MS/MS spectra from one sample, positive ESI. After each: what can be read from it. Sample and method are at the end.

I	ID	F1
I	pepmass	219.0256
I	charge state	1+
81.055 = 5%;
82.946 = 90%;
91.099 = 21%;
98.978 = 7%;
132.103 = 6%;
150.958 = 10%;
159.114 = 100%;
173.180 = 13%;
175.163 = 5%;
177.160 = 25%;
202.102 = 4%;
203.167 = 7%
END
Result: Likely inorganic or metal-containing ion. This scan alone may not settle the call. Estimated probability 0.78. Eluted at 1.9 min.

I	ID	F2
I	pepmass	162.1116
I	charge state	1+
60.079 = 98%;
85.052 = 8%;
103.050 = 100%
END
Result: Best ion formula, uncertain: C7H16NO3+. This scan alone may not settle the call. Much of the strong signal is not assigned to this ion. Eluted at 1.9 min.

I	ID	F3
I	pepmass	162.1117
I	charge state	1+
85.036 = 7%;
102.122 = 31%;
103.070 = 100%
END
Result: Best ion formula, uncertain: C7H16NO3+. This scan alone may not settle the call. Much of the strong signal is not assigned to this ion. Eluted at 1.9 min.

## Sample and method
Organism or sample type: Homo sapiens
MS platform: LTQ Orbitrap Velos (Thermo Scientific)
Material: maternal plasma
Study: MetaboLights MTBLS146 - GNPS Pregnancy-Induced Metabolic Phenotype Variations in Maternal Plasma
